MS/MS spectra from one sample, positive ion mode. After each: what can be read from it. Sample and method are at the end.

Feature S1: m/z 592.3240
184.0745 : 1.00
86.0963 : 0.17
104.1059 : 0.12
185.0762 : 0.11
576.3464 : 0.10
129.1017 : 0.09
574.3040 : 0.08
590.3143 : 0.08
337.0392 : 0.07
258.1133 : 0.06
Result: Composition C28H51NO10P+; not identified further. A better scan would help confirm this. RT = 5.3 min

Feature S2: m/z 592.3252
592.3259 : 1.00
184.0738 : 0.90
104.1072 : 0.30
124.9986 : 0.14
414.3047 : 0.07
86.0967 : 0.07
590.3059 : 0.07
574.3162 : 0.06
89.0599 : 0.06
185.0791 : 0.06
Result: C28H51NO10P+; most likely C28H50NO10P as [M+H]+. No structure assigned. (p = 0.81). RT = 5.6 min.
Annotated peaks: 592.3259 = C28H51NO10P+ (precursor); 574.3162 = C28H49NO9P+; 184.0738 = C5H15NO4P+; 104.1072 = C5H14NO+; 89.0599 = C4H9O2+; 86.0967 = C5H12N+
Candidates for C28H50NO10P [M+H]+, with the chance of each: 2-(prostaglandin H2)-glycero-3-phosphocholine, CCCCCC(O)C=CC1C2CC(OO2)C1CC=CCCCC(=O)OC(CO)COP(=O)([O-])OCC[N+](C)(C)C, p=0.39; 2-(prostaglandin E2)-glycero-3-phosphocholine, CCCCCC(O)C=CC1C(O)CC(=O)C1CC=CCCCC(=O)OC(CO)COP(=O)([O-])OCC[N+](C)(C)C, p=0.38; other, p=0.23

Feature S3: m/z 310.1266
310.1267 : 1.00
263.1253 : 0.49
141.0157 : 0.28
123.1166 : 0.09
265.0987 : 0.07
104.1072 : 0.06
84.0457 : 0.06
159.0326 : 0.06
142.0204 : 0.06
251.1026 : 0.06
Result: Best ion formula, uncertain: C13H21NNaO6+. RT = 5.6 min

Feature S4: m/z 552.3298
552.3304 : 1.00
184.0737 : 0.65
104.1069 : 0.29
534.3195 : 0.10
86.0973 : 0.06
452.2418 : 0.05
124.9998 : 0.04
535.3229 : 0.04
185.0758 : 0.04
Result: A weak lead: LPC 18:2;O2, C26H50NO9P, [M+H]+. (p = 0.89). RT = 5.5 min.
Annotated peaks: 552.3304 = C26H51NO9P+ (precursor); 534.3195 = C26H49NO8P+; 452.2418 = C20H39NO8P+; 184.0737 = C5H15NO4P+; 124.9998 = C2H6O4P+; 104.1069 = C5H14NO+; 86.0973 = C5H12N+

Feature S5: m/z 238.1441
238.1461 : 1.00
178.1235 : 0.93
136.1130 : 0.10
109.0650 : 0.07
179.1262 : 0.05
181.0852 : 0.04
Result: Neutral losses: C2H4O2 to 178.1235. By mass alone: 109.0650 C7H9O+. RT = 5.5 min

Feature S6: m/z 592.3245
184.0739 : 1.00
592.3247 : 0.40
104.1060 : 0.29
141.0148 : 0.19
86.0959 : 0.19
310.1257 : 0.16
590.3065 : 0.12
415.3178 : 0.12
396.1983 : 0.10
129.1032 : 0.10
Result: C28H51NO10P+; most likely C28H50NO10P as [M+H]+. No structure assigned. (p = 0.79). RT = 5.6 min.
Annotated peaks: 592.3247 = C28H51NO10P+ (precursor); 184.0739 = C5H15NO4P+; 86.0959 = C5H12N+
Candidates for C28H50NO10P [M+H]+, with the chance of each: 2-(prostaglandin H2)-glycero-3-phosphocholine, CCCCCC(O)C=CC1C2CC(OO2)C1CC=CCCCC(=O)OC(CO)COP(=O)([O-])OCC[N+](C)(C)C, p=0.39; 2-(prostaglandin E2)-glycero-3-phosphocholine, CCCCCC(O)C=CC1C(O)CC(=O)C1CC=CCCCC(=O)OC(CO)COP(=O)([O-])OCC[N+](C)(C)C, p=0.33; other, p=0.28

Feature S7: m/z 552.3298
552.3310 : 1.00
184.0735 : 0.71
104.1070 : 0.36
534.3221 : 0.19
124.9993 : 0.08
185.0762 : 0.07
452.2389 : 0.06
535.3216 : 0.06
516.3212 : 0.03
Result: A weak lead: LPC 18:2;O2, C26H50NO9P, [M+H]+. (p = 0.87). RT = 5.5 min.
Annotated peaks: 552.3310 = C26H51NO9P+ (precursor); 184.0735 = C5H15NO4P+; 124.9993 = C2H6O4P+; 104.1070 = C5H14NO+

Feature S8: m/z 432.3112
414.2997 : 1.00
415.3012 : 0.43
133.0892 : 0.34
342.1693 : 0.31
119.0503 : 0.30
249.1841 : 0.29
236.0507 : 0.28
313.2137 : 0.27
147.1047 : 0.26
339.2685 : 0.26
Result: Composition C26H42NO4+; not identified further. Much of the strong signal is not assigned to this ion. RT = 5.5 min

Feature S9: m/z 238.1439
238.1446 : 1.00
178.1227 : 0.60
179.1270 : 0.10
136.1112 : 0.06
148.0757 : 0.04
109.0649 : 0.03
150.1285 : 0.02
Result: C13H20NO3+; most likely C13H19NO3 as [M+H]+. No structure assigned. (p = 0.89). RT = 5.6 min.
Annotated peaks: 238.1446 = C13H20NO3+ (precursor); 178.1227 = C11H16NO+; 150.1285 = C10H16N+; 148.0757 = C9H10NO+; 136.1112 = C9H14N+; 109.0649 = C7H9O+

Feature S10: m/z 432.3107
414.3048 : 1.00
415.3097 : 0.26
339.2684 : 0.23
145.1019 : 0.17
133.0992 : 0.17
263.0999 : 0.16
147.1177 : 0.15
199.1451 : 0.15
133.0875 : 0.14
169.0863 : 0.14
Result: Composition C26H42NO4+; not identified further. RT = 5.5 min

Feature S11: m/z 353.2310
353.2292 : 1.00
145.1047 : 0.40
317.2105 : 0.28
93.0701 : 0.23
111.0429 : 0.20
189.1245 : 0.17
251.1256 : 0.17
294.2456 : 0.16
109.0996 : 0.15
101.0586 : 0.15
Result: Neutral losses: 2 H2O to 317.2105. By mass alone: 93.0701 C7H9+. RT = 5.3 min

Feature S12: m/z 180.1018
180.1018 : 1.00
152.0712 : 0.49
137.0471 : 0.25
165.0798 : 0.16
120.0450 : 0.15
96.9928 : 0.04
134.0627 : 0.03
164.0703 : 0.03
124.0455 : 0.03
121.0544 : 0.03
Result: [M+H]+ of C10H13NO2; best candidate, uncertain: ethyl 4-(methylamino)benzoate, CCOC(=O)c1ccc(NC)cc1. Likely class: Benzene and substituted derivatives. A better scan would help confirm this. (p = 0.56). RT = 5.3 min.
Annotated peaks: 180.1018 = C10H14NO2+ (precursor); 164.0703 = C9H10NO2+; 152.0712 = C8H10NO2+; 137.0471 = C7H7NO2+•; 120.0450 = C7H6NO+
Candidates for C10H13NO2 [M+H]+, with the chance of each: ethyl 4-(methylamino)benzoate, CCOC(=O)c1ccc(NC)cc1, p=0.56; other, p=0.44

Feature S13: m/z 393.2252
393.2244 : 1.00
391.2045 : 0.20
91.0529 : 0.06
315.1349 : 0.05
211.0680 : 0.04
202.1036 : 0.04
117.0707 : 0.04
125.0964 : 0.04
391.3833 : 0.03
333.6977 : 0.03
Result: By mass alone: 125.0964 C8H13O+. RT = 5.3 min

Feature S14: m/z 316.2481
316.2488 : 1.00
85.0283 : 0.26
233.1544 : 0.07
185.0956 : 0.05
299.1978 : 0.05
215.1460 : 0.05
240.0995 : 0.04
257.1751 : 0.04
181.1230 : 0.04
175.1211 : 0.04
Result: Best ion formula, uncertain: C17H34NO4+. RT = 5.6 min

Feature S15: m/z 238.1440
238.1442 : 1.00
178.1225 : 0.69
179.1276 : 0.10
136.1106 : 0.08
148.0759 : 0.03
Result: C13H20NO3+; most likely C13H19NO3 as [M+H]+. No structure assigned. A better scan would help confirm this. (p = 0.83). RT = 5.5 min.
Annotated peaks: 238.1442 = C13H20NO3+ (precursor); 178.1225 = C11H16NO+; 148.0759 = C9H10NO+

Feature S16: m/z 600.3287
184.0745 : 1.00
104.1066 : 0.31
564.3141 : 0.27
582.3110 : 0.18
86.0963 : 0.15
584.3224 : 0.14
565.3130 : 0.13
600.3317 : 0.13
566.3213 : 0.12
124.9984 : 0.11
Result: Composition C30H51NO9P+; not identified further. A better scan would help confirm this. RT = 5.4 min

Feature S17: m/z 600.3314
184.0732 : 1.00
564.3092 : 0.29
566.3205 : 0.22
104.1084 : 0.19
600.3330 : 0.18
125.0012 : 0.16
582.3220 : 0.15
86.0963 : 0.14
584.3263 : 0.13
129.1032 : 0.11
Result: A weak lead: LPC 22:6;O2, C30H50NO9P, [M+H]+. A better scan would help confirm this. (p = 0.58). RT = 5.6 min.
Annotated peaks: 600.3330 = C30H51NO9P+ (precursor); 564.3092 = C30H47NO7P+; 184.0732 = C5H15NO4P+; 86.0963 = C5H12N+

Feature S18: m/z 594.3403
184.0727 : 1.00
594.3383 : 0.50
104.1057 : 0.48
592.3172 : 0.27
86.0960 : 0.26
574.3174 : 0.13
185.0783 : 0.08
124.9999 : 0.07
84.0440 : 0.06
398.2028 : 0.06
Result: Best ion formula, uncertain: C28H53NO10P+. (p = 0.80). RT = 5.3 min.
Annotated peaks: 594.3383 = C28H53NO10P+ (precursor); 184.0727 = C5H15NO4P+; 124.9999 = C2H6O4P+; 86.0960 = C5H12N+; 84.0440 = C4H6NO+

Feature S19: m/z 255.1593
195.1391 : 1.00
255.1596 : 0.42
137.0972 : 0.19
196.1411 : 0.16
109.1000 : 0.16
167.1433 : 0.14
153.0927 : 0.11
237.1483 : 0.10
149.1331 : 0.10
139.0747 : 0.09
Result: Best ion formula, uncertain: C14H23O4+. RT = 5.6 min

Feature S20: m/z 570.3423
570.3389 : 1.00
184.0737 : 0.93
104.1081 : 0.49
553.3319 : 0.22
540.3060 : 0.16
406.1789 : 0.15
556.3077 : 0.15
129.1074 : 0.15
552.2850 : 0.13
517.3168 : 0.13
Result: Not annotated. RT = 5.3 min

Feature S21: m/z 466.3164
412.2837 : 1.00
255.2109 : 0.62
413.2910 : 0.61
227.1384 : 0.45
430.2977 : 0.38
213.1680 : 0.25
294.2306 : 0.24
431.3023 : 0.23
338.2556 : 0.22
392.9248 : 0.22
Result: Composition C26H44NO6+; not identified further. RT = 5.4 min

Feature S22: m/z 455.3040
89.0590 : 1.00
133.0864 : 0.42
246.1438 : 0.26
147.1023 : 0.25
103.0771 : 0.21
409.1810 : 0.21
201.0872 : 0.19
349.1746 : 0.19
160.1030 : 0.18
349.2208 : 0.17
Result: Tentatively 2-[2-(2-hexadecoxyethoxy)ethoxy]ethyl hydrogen sulfate, CCCCCCCCCCCCCCCCOCCOCCOCCOS(=O)(=O)O or a related isomer (C22H46O7S, [M+H]+). RT = 5.6 min

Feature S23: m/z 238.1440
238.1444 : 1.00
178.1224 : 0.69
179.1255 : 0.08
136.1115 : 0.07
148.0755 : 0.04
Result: C13H20NO3+; most likely C13H19NO3 as [M+H]+. No structure assigned. (p = 0.85). RT = 5.5 min.
Annotated peaks: 238.1444 = C13H20NO3+ (precursor); 178.1224 = C11H16NO+; 148.0755 = C9H10NO+; 136.1115 = C9H14N+

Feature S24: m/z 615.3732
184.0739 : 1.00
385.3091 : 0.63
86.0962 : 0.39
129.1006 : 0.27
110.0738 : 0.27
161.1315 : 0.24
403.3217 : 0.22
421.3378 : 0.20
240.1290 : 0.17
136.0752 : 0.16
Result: By mass alone: 86.0962 C5H12N+. RT = 5.4 min

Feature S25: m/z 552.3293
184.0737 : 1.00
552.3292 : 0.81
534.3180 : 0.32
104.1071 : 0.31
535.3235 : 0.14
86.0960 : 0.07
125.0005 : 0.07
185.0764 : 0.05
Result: A weak lead: LPC 18:2;O2, C26H50NO9P, [M+H]+. (p = 0.74). RT = 5.4 min.
Annotated peaks: 552.3292 = C26H51NO9P+ (precursor); 534.3180 = C26H49NO8P+; 184.0737 = C5H15NO4P+; 125.0005 = C2H6O4P+; 104.1071 = C5H14NO+; 86.0960 = C5H12N+

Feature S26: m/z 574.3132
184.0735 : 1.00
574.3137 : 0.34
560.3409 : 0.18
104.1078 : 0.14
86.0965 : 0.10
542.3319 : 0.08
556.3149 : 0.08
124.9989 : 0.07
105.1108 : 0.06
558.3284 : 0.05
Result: Composition C28H49NO9P+; not identified further. A better scan would help confirm this. (p = 0.93). RT = 5.5 min.
Annotated peaks: 184.0735 = C5H15NO4P+; 124.9989 = C2H6O4P+; 104.1078 = C5H14NO+; 86.0965 = C5H12N+
Candidates for C28H50NO10P [M+H-H2O]+, with the chance of each: 2-(prostaglandin E2)-glycero-3-phosphocholine, CCCCCC(O)C=CC1C(O)CC(=O)C1CC=CCCCC(=O)OC(CO)COP(=O)([O-])OCC[N+](C)(C)C, p=0.18; 2-(prostaglandin H2)-glycero-3-phosphocholine, CCCCCC(O)C=CC1C2CC(OO2)C1CC=CCCCC(=O)OC(CO)COP(=O)([O-])OCC[N+](C)(C)C, p=0.17; other, p=0.65

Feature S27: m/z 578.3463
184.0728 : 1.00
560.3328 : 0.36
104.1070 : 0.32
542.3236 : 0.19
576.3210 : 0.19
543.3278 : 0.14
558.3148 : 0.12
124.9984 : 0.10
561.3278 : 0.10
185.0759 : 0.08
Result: Composition C28H53NO9P+; not identified further. Likely class: Glycerophospholipids. A better scan would help confirm this. (p = 0.94). RT = 5.5 min.
Annotated peaks: 560.3328 = C28H51NO8P+; 542.3236 = C28H49NO7P+; 184.0728 = C5H15NO4P+; 104.1070 = C5H14NO+

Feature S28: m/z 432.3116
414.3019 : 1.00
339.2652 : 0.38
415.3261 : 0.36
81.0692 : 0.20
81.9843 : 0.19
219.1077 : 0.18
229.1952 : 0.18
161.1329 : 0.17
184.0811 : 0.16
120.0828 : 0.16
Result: Composition C26H42NO4+; not identified further. Much of the strong signal is not assigned to this ion. RT = 5.5 min

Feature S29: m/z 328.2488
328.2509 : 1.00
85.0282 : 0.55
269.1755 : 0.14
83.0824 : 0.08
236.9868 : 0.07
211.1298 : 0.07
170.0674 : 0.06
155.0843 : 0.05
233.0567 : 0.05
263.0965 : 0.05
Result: Neutral losses: C3H9N to 269.1755. By mass alone: 85.0282 C4H5O2+. Candidate ion formulas, none certain: C18H34NO4+ 0.12. RT = 5.5 min

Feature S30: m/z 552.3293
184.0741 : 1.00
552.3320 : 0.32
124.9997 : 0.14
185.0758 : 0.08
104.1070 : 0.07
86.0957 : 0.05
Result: A weak lead: LPC 18:2;O2, C26H50NO9P, [M+H]+. (p = 0.73). RT = 5.4 min.
Annotated peaks: 552.3320 = C26H51NO9P+ (precursor); 184.0741 = C5H15NO4P+; 124.9997 = C2H6O4P+; 104.1070 = C5H14NO+; 86.0957 = C5H12N+

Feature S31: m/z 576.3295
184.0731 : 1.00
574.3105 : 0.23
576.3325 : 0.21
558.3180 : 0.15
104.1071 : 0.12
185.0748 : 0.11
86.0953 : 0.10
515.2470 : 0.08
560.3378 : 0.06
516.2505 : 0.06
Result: C28H51NO9P+; most likely C28H50NO9P as [M+H]+. No structure assigned. (p = 0.81). RT = 5.6 min.
Annotated peaks: 576.3325 = C28H51NO9P+ (precursor); 558.3180 = C28H49NO8P+; 184.0731 = C5H15NO4P+; 104.1071 = C5H14NO+

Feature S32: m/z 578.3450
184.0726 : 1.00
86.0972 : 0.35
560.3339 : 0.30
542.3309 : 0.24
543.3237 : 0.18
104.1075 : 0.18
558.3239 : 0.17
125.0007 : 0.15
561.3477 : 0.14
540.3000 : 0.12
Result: Best ion formula, uncertain: C28H53NO9P+. Likely class: Glycerophospholipids. (p = 0.88). RT = 5.4 min.
Annotated peaks: 560.3339 = C28H51NO8P+; 184.0726 = C5H15NO4P+; 125.0007 = C2H6O4P+; 104.1075 = C5H14NO+; 86.0972 = C5H12N+

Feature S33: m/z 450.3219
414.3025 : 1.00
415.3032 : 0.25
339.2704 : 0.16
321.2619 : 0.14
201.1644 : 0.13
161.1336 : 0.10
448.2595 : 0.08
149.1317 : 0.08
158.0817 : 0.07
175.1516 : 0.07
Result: Composition C26H44NO5+; not identified further. A better scan would help confirm this. RT = 5.5 min

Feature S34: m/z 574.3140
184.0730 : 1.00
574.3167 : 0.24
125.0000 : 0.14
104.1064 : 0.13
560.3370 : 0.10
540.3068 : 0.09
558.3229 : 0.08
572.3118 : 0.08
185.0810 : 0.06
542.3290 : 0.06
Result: Composition C28H49NO9P+; not identified further. A better scan would help confirm this. (p = 0.93). RT = 5.4 min.
Annotated peaks: 185.0810 = C9H13O4+; 184.0730 = C5H15NO4P+; 125.0000 = C2H6O4P+; 104.1064 = C5H14NO+
Candidates for C28H50NO10P [M+H-H2O]+, with the chance of each: 2-(prostaglandin E2)-glycero-3-phosphocholine, CCCCCC(O)C=CC1C(O)CC(=O)C1CC=CCCCC(=O)OC(CO)COP(=O)([O-])OCC[N+](C)(C)C, p=0.18; 2-(prostaglandin H2)-glycero-3-phosphocholine, CCCCCC(O)C=CC1C2CC(OO2)C1CC=CCCCC(=O)OC(CO)COP(=O)([O-])OCC[N+](C)(C)C, p=0.17; other, p=0.65

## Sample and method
Sample origin: Homo sapiens
MS platform: maXis 4G
Preparation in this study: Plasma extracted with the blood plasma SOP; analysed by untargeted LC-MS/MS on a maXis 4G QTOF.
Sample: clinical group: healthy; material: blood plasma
Project: Nobel twin study blood plasma
Keywords: blood, serum, twins, NAFLD, Cirrhosis
Accession: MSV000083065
